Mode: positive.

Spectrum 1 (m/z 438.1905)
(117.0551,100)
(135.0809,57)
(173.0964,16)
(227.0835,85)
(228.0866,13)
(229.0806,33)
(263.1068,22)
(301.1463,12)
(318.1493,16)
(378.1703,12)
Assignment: Ion C25H28NO6+, likely [M+H]+ of C25H27NO6; structure open. A better scan would help confirm this. RT = 646 s.
Peak assignments: 117.0551 C5H9O3+; 135.0809 C9H11O+; 173.0964 C12H13O+; 263.1068 C18H15O2+ (loss of C7H13NO4); 301.1463 C21H19NO+•; 318.1493 C21H20NO2+ (loss of C4H8O4); 378.1703 C23H24NO4+ (loss of C2H4O2)

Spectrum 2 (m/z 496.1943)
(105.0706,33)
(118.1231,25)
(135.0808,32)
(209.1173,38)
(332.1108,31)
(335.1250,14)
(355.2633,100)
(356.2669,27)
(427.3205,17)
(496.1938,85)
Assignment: Ion C25H31NNaO8+, likely [M+Na]+ of C25H31NO8; structure open. A better scan would help confirm this. RT = 643 s.
Peak assignments: 105.0706 C8H9+; 118.1231 C6H16NO+; 135.0808 C9H11O+; 209.1173 C12H17O3+; 332.1108 C15H19NNaO6+ (loss of C10H12O2); 335.1250 C19H20NaO4+ (loss of C6H11NO4); 496.1938 C25H31NNaO8+ precursor

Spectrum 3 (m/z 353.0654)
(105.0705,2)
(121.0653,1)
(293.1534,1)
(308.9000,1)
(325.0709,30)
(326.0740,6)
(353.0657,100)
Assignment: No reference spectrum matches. Ranked ion formulas (unconfirmed): C19H13O7+ 0.62. The first would be C19H12O7 as [M+H]+. Losses from the precursor: CO to 325.0709. Low-mass fragments fit 105.0705 C8H9+. RT = 648 s

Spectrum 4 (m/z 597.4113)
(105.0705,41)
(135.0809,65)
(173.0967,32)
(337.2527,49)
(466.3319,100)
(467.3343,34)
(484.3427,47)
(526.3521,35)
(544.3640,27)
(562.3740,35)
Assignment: Ion C32H57N2O8+, likely [M+NH4]+ of C32H53NO8; structure open. Class: Steroids and steroid derivatives. RT = 635 s.
Peak assignments: 105.0705 C8H9+; 135.0809 C9H11O+; 173.0967 C12H13O+; 466.3319 C30H44NO3+ (loss of C2H13NO5); 484.3427 C30H46NO4+ (loss of C2H11NO4); 544.3640 C32H50NO6+ (loss of 2 H2O + NH3); 562.3740 C32H52NO7+ (loss of H2O + NH3)

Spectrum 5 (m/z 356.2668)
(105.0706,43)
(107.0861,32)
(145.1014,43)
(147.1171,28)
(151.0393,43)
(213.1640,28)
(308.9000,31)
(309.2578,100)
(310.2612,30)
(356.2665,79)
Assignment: Tentative composition C24H35O2+. The selected precursor is its M+1 isotope peak. RT = 638 s

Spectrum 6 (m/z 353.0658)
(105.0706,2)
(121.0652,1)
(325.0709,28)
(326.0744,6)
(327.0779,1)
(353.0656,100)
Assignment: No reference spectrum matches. Ranked ion formulas (unconfirmed): C19H13O7+ 0.65. Losses from the precursor: CO to 325.0709. Low-mass fragments fit 105.0706 C8H9+. RT = 627 s

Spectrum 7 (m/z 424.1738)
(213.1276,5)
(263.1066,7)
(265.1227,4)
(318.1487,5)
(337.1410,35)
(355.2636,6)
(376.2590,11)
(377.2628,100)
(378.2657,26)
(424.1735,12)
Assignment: Tentative composition C24H26NO6+. Another ion of the same compound would help confirm this. Some main peaks are unassigned, so the spectrum may be mixed. RT = 644 s

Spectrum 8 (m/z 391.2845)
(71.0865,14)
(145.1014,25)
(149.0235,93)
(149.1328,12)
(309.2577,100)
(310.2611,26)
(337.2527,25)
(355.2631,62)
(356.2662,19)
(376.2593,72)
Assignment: [M+H]+ of C24H38O4; probably 12-Ketolithocholic acid, CC(CCC(=O)O)C1CCC2C3CCC4CC(O)CCC4(C)C3CC(=O)C12C or a near isomer. Class: Steroids and steroid derivatives. RT = 638 s.
Peak assignments: 71.0865 C5H11+; 145.1014 C11H13+; 149.0235 C8H5O3+; 149.1328 C11H17+; 309.2577 C23H33+ (loss of CH6O4); 337.2527 C24H33O+ (loss of 3 H2O); 355.2631 C24H35O2+ (loss of 2 H2O)
Chance of each structure for C24H38O4 [M+H]+: 12-Ketolithocholic acid, CC(CCC(=O)O)C1CCC2C3CCC4CC(O)CCC4(C)C3CC(=O)C12C: 0.14; 3beta-Hydroxy-11-oxo-5beta-cholan-24-oic Acid, CC(CCC(=O)O)C1CCC2C3CCC4CC(O)CCC4(C)C3C(=O)CC12C: 0.12; 3alpha,7beta-Dihydroxy-5beta-chol-22-en-24-oic Acid, CC(C=CC(=O)O)C1CCC2C3C(O)CC4CC(O)CCC4(C)C3CCC12C: 0.06; 7beta-Hydroxy-12-oxo-5beta-cholan-24-oic Acid, CC(CCC(=O)O)C1CCC2C3C(O)CC4CCCCC4(C)C3CC(=O)C12C: 0.05; something else: 0.63

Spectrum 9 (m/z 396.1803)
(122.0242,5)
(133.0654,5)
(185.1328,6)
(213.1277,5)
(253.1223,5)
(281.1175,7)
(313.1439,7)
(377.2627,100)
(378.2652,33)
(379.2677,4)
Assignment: Tentative composition C23H26NO5+. Some main peaks are unassigned, so the spectrum may be mixed. RT = 650 s

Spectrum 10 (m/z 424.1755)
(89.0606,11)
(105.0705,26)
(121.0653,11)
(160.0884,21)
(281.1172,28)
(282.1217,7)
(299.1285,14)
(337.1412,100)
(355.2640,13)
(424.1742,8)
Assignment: Tentative composition C24H26NO6+. Another ion of the same compound would help confirm this. RT = 627 s

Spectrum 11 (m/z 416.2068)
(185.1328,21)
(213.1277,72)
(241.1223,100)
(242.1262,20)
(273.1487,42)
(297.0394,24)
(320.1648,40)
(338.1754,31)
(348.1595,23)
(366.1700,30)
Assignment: [M+H]+ of C23H29NO6; a weak lead is CC=C(C=C(C)C=C(C)C=CC=C(C)C(=O)C1C(=O)NC2(O)CCOC12)C(=O)OC or something close to it. RT = 632 s.
Peak assignments: 185.1328 C14H17+; 213.1277 C15H17O+; 241.1223 C16H17O2+ (loss of C7H13NO4); 273.1487 C17H21O3+ (loss of C6H9NO3); 320.1648 C21H22NO2+ (loss of C2H8O4); 338.1754 C21H24NO3+ (loss of C2H6O3); 348.1595 C22H22NO3+ (loss of CH8O3); 366.1700 C22H24NO4+ (loss of CH6O2)
Chance of each structure for C23H29NO6 [M+H]+: CC=C(C=C(C)C=C(C)C=CC=C(C)C(=O)C1C(=O)NC2(O)CCOC12)C(=O)OC: 0.41; something else: 0.59

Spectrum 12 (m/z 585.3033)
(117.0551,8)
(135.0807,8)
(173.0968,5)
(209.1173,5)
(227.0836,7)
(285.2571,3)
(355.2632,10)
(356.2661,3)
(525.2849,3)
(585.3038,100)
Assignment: Ion C31H46NaO9+, likely [M+Na]+ of C31H46O9; structure open. Class: Benzene and substituted derivatives. Another ion of the same compound would help confirm this. RT = 644 s.
Peak assignments: 117.0551 C5H9O3+; 135.0807 C9H11O+; 173.0968 C12H13O+; 209.1173 C12H17O3+; 525.2849 C29H42NaO7+ (loss of C2H4O2); 585.3038 C31H46NaO9+ precursor

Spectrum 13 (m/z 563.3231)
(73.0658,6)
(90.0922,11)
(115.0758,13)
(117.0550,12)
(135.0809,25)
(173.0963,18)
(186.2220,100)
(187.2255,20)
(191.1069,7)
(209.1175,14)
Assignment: Composition C31H47O9+; not identified further. Some main peaks are unassigned, so the spectrum may be mixed. RT = 648 s

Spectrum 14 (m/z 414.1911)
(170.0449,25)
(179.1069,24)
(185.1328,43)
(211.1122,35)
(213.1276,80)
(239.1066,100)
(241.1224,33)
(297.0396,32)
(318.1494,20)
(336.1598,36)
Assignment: Ion C23H28NO6+, likely [M+H]+ of C23H27NO6; structure open. RT = 644 s.
Peak assignments: 170.0449 C7H8NO4+; 179.1069 C11H15O2+; 185.1328 C14H17+; 211.1122 C15H15O+; 213.1276 C15H17O+; 239.1066 C16H15O2+ (loss of C7H13NO4); 241.1224 C16H17O2+ (loss of C7H11NO4); 318.1494 C21H20NO2+ (loss of C2H8O4); 336.1598 C21H22NO3+ (loss of C2H6O3)

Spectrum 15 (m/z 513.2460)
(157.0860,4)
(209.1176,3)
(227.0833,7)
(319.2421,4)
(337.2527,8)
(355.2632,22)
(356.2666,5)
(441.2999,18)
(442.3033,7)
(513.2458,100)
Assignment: Ion C27H38NaO8+, likely [M+Na]+ of C27H38O8; structure open. RT = 623 s.
Peak assignments: 157.0860 C8H13O3+; 209.1176 C12H17O3+; 513.2458 C27H38NaO8+ precursor

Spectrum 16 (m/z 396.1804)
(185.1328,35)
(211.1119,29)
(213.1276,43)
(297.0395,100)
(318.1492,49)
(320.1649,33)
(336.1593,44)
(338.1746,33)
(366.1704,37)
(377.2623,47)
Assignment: Composition C23H26NO5+; not identified further. RT = 639 s.
Peak assignments: 185.1328 C14H17+; 211.1119 C15H15O+ (loss of C8H11NO4); 213.1276 C15H17O+ (loss of C8H9NO4); 318.1492 C21H20NO2+ (loss of C2H6O3); 320.1649 C21H22NO2+ (loss of C2H4O3); 336.1593 C21H22NO3+ (loss of C2H4O2); 338.1746 C21H24NO3+ (loss of C2H2O2); 366.1704 C22H24NO4+ (loss of CH2O)

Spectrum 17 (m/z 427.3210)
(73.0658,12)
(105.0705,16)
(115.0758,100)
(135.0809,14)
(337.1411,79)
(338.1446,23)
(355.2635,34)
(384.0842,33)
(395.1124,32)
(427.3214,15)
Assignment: Composition C28H43O3+; not identified further. Class: Steroids and steroid derivatives. A better scan would help confirm this. RT = 627 s.
Peak assignments: 73.0658 C4H9O+; 105.0705 C8H9+; 115.0758 C6H11O2+; 135.0809 C9H11O+; 355.2635 C24H35O2+ (loss of C4H8O); 427.3214 C28H43O3+ precursor

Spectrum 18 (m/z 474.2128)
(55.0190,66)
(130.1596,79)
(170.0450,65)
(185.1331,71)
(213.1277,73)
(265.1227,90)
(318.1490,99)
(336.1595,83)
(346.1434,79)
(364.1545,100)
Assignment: Ion C25H32NO8+, likely [M+H]+ of C25H31NO8; structure open. RT = 629 s.
Peak assignments: 55.0190 C3H3O+; 130.1596 C8H20N+; 170.0450 C7H8NO4+; 185.1331 C14H17+; 213.1277 C15H17O+; 265.1227 C18H17O2+; 336.1595 C21H22NO3+ (loss of C4H10O5); 346.1434 C22H20NO3+ (loss of C3H12O5); 364.1545 C22H22NO4+ (loss of C3H10O4)
Chance of each structure for C25H31NO8 [M+H]+: CC=C(C=C(C)C=C(C)C=CC=C(C)C(=O)C12OC1C(O)(CCOC(C)=O)NC2=O)C(=O)OC (in silico): 0.10; something else: 0.90

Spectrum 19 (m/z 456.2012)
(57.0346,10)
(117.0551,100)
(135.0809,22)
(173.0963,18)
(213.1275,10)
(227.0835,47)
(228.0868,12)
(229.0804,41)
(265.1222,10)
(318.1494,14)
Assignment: Ion C25H30NO7+, likely [M+H]+ of C25H29NO7; structure open. A better scan would help confirm this. RT = 641 s.
Peak assignments: 57.0346 C3H5O+; 117.0551 C5H9O3+; 135.0809 C9H11O+; 173.0963 C12H13O+; 213.1275 C15H17O+; 265.1222 C18H17O2+ (loss of C7H13NO5); 318.1494 C21H20NO2+ (loss of C4H10O5)

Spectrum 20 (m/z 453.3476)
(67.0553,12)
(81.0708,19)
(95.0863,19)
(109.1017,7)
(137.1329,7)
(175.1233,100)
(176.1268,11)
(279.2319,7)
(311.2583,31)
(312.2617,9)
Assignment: Tentative composition C29H45N2O2+. RT = 632 s.
Peak assignments: 67.0553 C5H7+; 81.0708 C6H9+; 95.0863 C7H11+; 109.1017 C8H13+; 137.1329 C10H17+; 175.1233 C11H15N2+; 279.2319 C18H31O2+ (loss of C11H14N2)

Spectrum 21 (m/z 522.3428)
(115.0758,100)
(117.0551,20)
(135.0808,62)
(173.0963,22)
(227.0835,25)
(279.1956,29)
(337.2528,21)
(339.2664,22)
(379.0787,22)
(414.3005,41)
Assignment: Tentative composition C29H48NO7+. RT = 627 s.
Peak assignments: 115.0758 C6H11O2+; 117.0551 C5H9O3+; 135.0808 C9H11O+; 173.0963 C12H13O+; 279.1956 C17H27O3+; 414.3005 C26H40NO3+ (loss of C3H8O4)

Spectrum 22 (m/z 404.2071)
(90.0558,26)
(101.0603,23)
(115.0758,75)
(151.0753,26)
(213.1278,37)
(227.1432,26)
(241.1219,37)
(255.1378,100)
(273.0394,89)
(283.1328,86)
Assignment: Tentative composition C22H30NO6+. RT = 639 s.
Peak assignments: 90.0558 C3H8NO2+; 101.0603 C5H9O2+; 115.0758 C6H11O2+; 151.0753 C9H11O2+; 213.1278 C15H17O+ (loss of C7H13NO5); 227.1432 C16H19O+ (loss of C6H11NO5); 241.1219 C16H17O2+ (loss of C6H13NO4); 255.1378 C17H19O2+ (loss of C5H11NO4); 283.1328 C18H19O3+ (loss of C4H11NO3)

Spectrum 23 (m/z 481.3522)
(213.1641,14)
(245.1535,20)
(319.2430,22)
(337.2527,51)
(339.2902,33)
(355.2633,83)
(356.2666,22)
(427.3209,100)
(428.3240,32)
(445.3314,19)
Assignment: Ion C28H49O6+, likely [M+H]+ of C28H48O6; structure open. Some main peaks are unassigned, so the spectrum may be mixed. RT = 629 s

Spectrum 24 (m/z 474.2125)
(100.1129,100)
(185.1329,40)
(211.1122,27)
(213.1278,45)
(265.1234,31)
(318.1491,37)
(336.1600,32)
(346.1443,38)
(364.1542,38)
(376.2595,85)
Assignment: Tentative composition C25H32NO8+. RT = 650 s.
Peak assignments: 100.1129 C6H14N+; 185.1329 C14H17+; 211.1122 C15H15O+; 213.1278 C15H17O+; 265.1234 C18H17O2+; 336.1600 C21H22NO3+ (loss of C4H10O5); 346.1443 C22H20NO3+ (loss of C3H12O5); 364.1542 C22H22NO4+ (loss of C3H10O4)

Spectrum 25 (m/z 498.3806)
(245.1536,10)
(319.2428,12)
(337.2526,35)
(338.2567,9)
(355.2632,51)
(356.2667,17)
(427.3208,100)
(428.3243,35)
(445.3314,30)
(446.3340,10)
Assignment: [M+NH4]+ of C28H48O6; probably CCC(O)COC(=O)CCC(C)C1CCC2C3C(O)CC4CC(O)CCC4(C)C3CC(O)C12C or a near isomer. RT = 628 s

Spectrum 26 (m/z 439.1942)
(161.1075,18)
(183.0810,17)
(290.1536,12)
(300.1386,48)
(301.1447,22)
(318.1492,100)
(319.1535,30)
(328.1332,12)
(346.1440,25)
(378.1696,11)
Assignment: Tentative composition C25H28NO6+. The selected precursor is its M+1 isotope peak. RT = 626 s

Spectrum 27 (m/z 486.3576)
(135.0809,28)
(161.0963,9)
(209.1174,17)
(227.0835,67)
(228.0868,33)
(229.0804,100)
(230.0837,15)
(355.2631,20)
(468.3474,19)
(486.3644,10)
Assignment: Composition C30H48NO4+; not identified further. Another ion of the same compound would help confirm this. RT = 641 s

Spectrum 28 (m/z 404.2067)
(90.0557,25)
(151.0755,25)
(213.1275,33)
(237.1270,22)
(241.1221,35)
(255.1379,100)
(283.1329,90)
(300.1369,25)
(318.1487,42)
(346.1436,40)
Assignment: Ion C22H30NO6+, likely [M+H]+ of C22H29NO6; structure open. RT = 623 s.
Peak assignments: 90.0557 C3H8NO2+; 151.0755 C9H11O2+; 213.1275 C15H17O+ (loss of C7H13NO5); 237.1270 C17H17O+ (loss of C5H13NO5); 241.1221 C16H17O2+ (loss of C6H13NO4); 255.1379 C17H19O2+ (loss of C5H11NO4); 283.1329 C18H19O3+ (loss of C4H11NO3); 300.1369 C18H20O4+•; 318.1487 C21H20NO2+ (loss of CH10O4); 346.1436 C19H22O6+•

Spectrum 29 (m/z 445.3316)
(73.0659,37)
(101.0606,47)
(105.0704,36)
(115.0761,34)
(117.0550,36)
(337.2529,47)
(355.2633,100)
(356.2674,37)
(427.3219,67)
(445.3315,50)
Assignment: Tentative composition C28H45O4+. Class: Steroids and steroid derivatives. RT = 636 s.
Peak assignments: 73.0659 C4H9O+; 101.0606 C5H9O2+; 105.0704 C8H9+; 115.0761 C6H11O2+; 117.0550 C5H9O3+; 355.2633 C24H35O2+ (loss of C4H10O2); 427.3219 C28H43O3+ (loss of H2O); 445.3315 C28H45O4+ precursor
Chance of each structure for C28H48O6 [M+H-2H2O]+: CCC(O)COC(=O)CCC(C)C1CCC2C3C(O)CC4CC(O)CCC4(C)C3CC(O)C12C: 0.07; CC(O)C(C)OC(=O)CCC(C)C1CCC2C3C(O)CC4CC(O)CCC4(C)C3CC(O)C12C: 0.07; CCC(CO)OC(=O)CCC(C)C1CCC2C3C(O)CC4CC(O)CCC4(C)C3CC(O)C12C: 0.05; something else: 0.81

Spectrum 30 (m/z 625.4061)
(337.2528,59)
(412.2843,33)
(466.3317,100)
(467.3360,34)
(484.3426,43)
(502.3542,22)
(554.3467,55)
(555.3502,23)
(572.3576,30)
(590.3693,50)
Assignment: Ion C33H57N2O9+, likely [M+NH4]+ of C33H53NO9; structure open. RT = 639 s.
Peak assignments: 337.2528 C24H33O+; 412.2843 C23H40O6+•; 466.3317 C30H44NO3+ (loss of C3H13NO6); 484.3426 C30H46NO4+ (loss of C3H11NO5); 502.3542 C30H48NO5+ (loss of C3H9NO4); 572.3576 C33H50NO7+ (loss of 2 H2O + NH3); 590.3693 C33H52NO8+ (loss of H2O + NH3)

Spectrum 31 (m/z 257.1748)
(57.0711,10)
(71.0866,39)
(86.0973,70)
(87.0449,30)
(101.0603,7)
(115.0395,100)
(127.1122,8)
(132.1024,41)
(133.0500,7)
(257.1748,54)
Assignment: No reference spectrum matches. No confident formula. Low-mass fragments fit 127.1122 C8H15O+, 115.0395 C5H7O3+, 101.0603 C5H9O2+, 87.0449 C4H7O2+, 86.0973 C5H12N+. Often a marker: 86.0973 (leucine or isoleucine immonium); isomers are possible. RT = 628 s

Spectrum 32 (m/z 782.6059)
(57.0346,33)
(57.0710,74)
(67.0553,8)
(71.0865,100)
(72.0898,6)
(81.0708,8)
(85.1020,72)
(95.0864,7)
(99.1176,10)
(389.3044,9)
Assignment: Tentative composition C45H85NO7P+. Class: Glycerophospholipids. RT = 631 s.
Peak assignments: 57.0346 C3H5O+; 57.0710 C4H9+; 67.0553 C5H7+; 71.0865 C5H11+; 81.0708 C6H9+; 85.1020 C6H13+; 95.0864 C7H11+; 99.1176 C7H15+; 389.3044 C25H41O3+

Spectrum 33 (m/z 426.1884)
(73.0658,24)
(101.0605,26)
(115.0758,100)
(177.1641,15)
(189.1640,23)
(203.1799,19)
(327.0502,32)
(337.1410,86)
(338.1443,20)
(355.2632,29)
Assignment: Ion C22H29NNaO6+, likely [M+Na]+ of C22H29NO6; structure open. A better scan would help confirm this. RT = 640 s.
Peak assignments: 73.0658 C4H9O+; 101.0605 C5H9O2+; 115.0758 C6H11O2+; 177.1641 C13H21+; 189.1640 C14H21+; 203.1799 C15H23+; 337.1410 C19H22NaO4+ (loss of C3H7NO2)

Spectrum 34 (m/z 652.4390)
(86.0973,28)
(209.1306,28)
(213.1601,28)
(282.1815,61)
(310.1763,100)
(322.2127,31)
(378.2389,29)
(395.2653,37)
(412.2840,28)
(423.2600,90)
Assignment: Ion C32H58N7O7+, likely [M+NH4]+ of C32H54N6O7; structure open. RT = 623 s.
Peak assignments: 86.0973 C5H12N+; 213.1601 C11H21N2O2+; 282.1815 C14H24N3O3+; 310.1763 C15H24N3O4+; 322.2127 C17H28N3O3+; 378.2389 C20H32N3O4+; 395.2653 C20H35N4O4+

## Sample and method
Organism: Fusarium fujikuroi
Instrument: Q Exactive
Treatment: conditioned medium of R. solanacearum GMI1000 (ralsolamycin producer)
Material: culture extract
Medium: low-nitrogen ICI medium (6 mM NH4NO3)
Data set: Fusarium
Repository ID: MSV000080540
